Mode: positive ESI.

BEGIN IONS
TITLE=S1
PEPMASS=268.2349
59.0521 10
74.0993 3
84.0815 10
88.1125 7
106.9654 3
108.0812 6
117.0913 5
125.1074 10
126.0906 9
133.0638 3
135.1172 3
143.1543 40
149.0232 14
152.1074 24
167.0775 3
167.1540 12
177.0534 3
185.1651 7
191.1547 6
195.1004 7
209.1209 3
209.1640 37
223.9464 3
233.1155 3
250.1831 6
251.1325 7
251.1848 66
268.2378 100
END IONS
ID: Small ions: 143.1543 C8H19N2+, 88.1125 C5H14N+. Formula: undetermined. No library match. Eluted at 16.3 min.

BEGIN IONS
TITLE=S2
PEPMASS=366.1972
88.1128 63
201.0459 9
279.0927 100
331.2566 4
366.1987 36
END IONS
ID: Tentative formulas, best first: C25H24N3+ (61% of fragment height). Assuming C25H24N3+: main product ions: 279.0927 C20H11N2+, 88.1128 C5H14N+. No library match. Eluted at 13.1 min.

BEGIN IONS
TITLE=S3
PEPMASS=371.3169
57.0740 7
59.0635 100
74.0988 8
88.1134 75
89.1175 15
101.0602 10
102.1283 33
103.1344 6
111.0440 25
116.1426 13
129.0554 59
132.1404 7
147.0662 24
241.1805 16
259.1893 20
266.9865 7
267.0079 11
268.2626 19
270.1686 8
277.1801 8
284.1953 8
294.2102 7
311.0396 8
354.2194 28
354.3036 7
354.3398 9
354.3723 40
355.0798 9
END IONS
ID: Tentative composition C22H43O4+. Eluted at 16.1 min.

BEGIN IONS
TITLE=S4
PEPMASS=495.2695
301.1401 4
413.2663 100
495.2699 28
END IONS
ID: Tentative formulas, best first: C25H39N2O8+ (76% of fragment height). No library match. Eluted at 14.6 min.

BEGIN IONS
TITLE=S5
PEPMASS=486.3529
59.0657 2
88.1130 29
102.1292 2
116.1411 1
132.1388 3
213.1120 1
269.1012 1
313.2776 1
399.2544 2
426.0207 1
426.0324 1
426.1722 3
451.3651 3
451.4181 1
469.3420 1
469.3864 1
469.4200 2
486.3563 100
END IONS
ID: Small ions: 132.1388 C7H18NO+, 88.1130 C5H14N+. Formula: undetermined. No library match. Eluted at 16.5 min.

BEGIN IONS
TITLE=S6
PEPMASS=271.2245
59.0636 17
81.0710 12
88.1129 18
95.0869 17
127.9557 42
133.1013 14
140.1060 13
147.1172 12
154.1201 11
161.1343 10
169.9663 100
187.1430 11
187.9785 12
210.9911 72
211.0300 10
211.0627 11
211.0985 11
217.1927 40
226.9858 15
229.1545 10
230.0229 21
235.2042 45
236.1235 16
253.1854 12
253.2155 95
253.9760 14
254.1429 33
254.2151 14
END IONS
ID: Neutral losses: 2 H2O to 235.2042, 3 H2O to 217.1927. Formula: undetermined. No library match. Eluted at 16.9 min.

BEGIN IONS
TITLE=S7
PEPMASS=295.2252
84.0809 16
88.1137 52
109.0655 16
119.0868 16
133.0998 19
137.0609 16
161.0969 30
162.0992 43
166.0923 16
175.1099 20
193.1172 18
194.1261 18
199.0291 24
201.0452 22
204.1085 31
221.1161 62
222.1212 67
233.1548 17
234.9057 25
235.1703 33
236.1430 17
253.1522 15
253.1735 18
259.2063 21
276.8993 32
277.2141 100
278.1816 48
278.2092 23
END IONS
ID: Neutral losses: H2O to 277.2141. Small ions: 84.0809 C5H10N+. Formula: undetermined. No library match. Eluted at 14.3 min.

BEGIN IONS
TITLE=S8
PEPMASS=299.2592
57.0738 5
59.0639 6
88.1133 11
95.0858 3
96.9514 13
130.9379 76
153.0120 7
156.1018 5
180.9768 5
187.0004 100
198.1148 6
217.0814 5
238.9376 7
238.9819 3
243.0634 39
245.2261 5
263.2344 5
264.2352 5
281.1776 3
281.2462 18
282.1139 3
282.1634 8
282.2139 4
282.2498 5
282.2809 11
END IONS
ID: Tentative composition C18H35O3+. The call may need more than this one scan. Some main peaks are unassigned, so the spectrum may be mixed. Eluted at 13.5 min.

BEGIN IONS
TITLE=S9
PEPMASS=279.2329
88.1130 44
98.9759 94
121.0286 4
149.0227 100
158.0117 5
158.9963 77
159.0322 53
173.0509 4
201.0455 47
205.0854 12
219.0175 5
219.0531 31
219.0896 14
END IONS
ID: Tentative composition C18H31O2+. May be an in-source fragment. Some main peaks are unassigned, so the spectrum may be mixed. Eluted at 14.8 min.

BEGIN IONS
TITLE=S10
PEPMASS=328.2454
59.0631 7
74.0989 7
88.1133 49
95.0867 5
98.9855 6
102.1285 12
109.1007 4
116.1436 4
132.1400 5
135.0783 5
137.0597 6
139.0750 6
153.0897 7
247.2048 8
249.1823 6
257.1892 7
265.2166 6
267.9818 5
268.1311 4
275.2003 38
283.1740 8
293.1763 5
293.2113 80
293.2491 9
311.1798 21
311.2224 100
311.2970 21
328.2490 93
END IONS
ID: Tentative composition C18H34NO4+. Eluted at 15.1 min.
Peak formulas, by exact mass: m/z 328.2490 precursor | m/z 311.2224 C18H31O4+ (loss of NH3) | m/z 293.2113 C18H29O3+ (loss of H2O + NH3) | m/z 275.2003 C18H27O2+ (loss of 2 H2O + NH3) | m/z 265.2166 C17H29O2+ (loss of CH5NO2) | m/z 257.1892 C18H25O+ (loss of H9NO3) | m/z 247.2048 C17H27O+ (loss of CH7NO3) | m/z 139.0750 C8H11O2+ | m/z 137.0597 C8H9O2+ | m/z 109.1007 C8H13+

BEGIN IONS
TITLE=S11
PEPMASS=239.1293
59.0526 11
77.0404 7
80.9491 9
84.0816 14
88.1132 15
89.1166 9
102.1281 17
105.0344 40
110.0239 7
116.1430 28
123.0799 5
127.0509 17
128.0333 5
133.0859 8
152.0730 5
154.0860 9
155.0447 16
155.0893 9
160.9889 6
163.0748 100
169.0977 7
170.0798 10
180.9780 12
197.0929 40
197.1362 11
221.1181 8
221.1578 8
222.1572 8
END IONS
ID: Small ions: 84.0816 C5H10N+. Formula: undetermined. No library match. Eluted at 16.1 min.

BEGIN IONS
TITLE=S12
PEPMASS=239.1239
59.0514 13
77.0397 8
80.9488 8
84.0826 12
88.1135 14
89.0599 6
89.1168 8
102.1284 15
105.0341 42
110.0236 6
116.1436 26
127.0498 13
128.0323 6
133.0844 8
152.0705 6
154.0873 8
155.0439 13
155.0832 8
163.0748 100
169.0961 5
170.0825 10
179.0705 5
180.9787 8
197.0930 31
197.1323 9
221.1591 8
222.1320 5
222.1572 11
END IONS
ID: Small ions: 89.0599 C4H9O2+. Formula: undetermined. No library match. Eluted at 13.1 min.

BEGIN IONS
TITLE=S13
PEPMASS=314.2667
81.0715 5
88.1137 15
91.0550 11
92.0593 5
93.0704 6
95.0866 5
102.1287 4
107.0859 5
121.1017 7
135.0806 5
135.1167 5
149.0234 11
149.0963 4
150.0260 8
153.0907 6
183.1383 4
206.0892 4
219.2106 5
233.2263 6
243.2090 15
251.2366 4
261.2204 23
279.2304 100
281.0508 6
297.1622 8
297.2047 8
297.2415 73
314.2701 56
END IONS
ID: C18H36NO3+; most likely C18H32O3 as [M+NH4]+. No structure assigned. Eluted at 14.8 min.
Peak formulas, by exact mass: m/z 314.2701 precursor | m/z 297.2415 C18H33O3+ (loss of NH3) | m/z 279.2304 C18H31O2+ (loss of H2O + NH3) | m/z 261.2204 C18H29O+ (loss of 2 H2O + NH3) | m/z 233.2263 C17H29+ (loss of CH7NO3) | m/z 219.2106 C16H27+ (loss of C2H9NO3) | m/z 153.0907 C9H13O2+ | m/z 149.0963 C10H13O+ | m/z 135.1167 C10H15+ | m/z 135.0806 C9H11O+ | m/z 121.1017 C9H13+ | m/z 107.0859 C8H11+ | m/z 93.0704 C7H9+ | m/z 91.0550 C7H7+

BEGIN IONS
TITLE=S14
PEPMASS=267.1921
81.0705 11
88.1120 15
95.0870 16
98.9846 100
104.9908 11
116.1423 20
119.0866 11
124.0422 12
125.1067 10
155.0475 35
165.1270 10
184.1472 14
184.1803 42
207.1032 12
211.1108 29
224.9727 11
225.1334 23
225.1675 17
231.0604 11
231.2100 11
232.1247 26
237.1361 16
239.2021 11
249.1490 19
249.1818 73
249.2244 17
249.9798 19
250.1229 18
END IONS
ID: Neutral losses: H2O to 249.1818. Small ions: 88.1120 C5H14N+. Formula: undetermined. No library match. Eluted at 13.3 min.

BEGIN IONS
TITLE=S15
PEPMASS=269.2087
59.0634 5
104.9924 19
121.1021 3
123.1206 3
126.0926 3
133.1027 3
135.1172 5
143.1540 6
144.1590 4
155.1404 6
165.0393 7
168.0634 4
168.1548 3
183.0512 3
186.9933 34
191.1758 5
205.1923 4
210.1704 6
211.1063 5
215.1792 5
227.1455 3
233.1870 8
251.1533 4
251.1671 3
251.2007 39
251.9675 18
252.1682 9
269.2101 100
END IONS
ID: Neutral losses: 2 H2O to 233.1870, CH2O2 + H2O to 205.1923. Formula: undetermined. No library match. Eluted at 17.8 min.

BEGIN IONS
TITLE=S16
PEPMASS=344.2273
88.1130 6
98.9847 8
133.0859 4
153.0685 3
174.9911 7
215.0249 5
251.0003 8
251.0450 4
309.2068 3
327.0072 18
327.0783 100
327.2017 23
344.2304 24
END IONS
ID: Tentative composition C14H34NO8+. The call may need more than this one scan. Some main peaks are unassigned, so the spectrum may be mixed. Eluted at 17.3 min.

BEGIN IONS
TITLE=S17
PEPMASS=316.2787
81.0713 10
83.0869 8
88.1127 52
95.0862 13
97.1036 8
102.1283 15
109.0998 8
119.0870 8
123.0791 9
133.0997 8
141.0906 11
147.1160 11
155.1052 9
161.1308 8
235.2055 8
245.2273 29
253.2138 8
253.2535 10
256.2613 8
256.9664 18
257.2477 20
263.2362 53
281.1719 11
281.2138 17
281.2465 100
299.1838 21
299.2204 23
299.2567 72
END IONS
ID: Small ions: 102.1283 C6H16N+, 95.0862 C7H11+, 88.1127 C5H14N+. Formula: undetermined. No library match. Eluted at 17.6 min.

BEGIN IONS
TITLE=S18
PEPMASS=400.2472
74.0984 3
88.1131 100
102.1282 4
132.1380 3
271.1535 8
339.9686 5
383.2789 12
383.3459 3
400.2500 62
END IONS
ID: Small ions: 88.1131 C5H14N+. Tentative formulas, best first: C17H39NO7P+ (49% of fragment height). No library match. Eluted at 15.9 min.

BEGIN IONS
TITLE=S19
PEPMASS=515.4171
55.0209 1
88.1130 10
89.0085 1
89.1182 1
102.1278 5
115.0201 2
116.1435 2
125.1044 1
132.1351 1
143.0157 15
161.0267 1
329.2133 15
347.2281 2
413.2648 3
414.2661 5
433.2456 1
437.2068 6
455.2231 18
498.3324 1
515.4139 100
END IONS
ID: Small ions: 116.1435 C7H18N+, 102.1278 C6H16N+, 88.1130 C5H14N+. Formula: undetermined. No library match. Eluted at 16.7 min.

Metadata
Organism or sample type: Homo sapiens
Sample metadata: strain: GSC 8-11; material: cultured cells; genotype: ACADM knockdown (shACADM4)
Data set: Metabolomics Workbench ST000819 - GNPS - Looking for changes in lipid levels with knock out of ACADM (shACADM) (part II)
Keywords: Metabolomics Workbench, ST000819, MS analysis
Repository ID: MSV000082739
